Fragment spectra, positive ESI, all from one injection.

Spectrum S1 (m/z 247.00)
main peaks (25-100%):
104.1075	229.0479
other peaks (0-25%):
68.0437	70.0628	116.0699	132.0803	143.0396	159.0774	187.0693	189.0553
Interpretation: Reads as inorganic or metal-containing ion. This scan alone may not settle the call. (p = 0.78). Eluted at 1.1 min.

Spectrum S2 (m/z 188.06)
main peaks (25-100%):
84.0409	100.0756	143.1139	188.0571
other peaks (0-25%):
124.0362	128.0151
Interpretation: Reads as inorganic or metal-containing ion. This scan alone may not settle the call. (p = 0.78). Eluted at 1.1 min.

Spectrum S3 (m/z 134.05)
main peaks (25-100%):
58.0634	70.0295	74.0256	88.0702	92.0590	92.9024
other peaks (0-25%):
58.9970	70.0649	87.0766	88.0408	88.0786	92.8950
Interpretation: Reads as inorganic or metal-containing ion. This scan alone may not settle the call. (p = 0.78). Eluted at 1.1 min.

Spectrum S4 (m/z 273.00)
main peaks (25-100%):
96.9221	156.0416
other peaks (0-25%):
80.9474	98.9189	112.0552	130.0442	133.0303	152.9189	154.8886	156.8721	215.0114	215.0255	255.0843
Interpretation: Reads as inorganic or metal-containing ion. This scan alone may not settle the call. (p = 0.78). Eluted at 1.1 min.

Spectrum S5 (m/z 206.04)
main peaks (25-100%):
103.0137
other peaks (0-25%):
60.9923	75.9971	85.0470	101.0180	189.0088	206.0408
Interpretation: Reads as inorganic or metal-containing ion. This scan alone may not settle the call. (p = 0.78). Eluted at 1.1 min.

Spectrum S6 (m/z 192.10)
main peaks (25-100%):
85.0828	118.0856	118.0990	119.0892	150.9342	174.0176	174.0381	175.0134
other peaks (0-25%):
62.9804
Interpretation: Reads as inorganic or metal-containing ion. This scan alone may not settle the call. (p = 0.78). Eluted at 1.1 min.

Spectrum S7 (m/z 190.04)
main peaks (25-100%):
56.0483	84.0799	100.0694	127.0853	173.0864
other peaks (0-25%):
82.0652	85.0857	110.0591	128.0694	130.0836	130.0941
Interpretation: Reads as inorganic or metal-containing ion. This scan alone may not settle the call. (p = 0.78). Eluted at 1.1 min.

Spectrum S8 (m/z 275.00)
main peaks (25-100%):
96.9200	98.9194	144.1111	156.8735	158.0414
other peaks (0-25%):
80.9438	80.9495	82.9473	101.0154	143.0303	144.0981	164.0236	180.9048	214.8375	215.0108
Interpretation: Reads as inorganic or metal-containing ion. This scan alone may not settle the call. (p = 0.78). Eluted at 1.1 min.

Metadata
Sample origin: Mus musculus
Mass spectrometer: ABI Sciex 5600 TripleTOF
Preparation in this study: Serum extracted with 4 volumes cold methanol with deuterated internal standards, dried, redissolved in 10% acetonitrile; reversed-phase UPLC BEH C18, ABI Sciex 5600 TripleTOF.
Genotype: Ahr heterozygous (Ahr+/-)
Material: serum
Treatment: none (chow diet)
Run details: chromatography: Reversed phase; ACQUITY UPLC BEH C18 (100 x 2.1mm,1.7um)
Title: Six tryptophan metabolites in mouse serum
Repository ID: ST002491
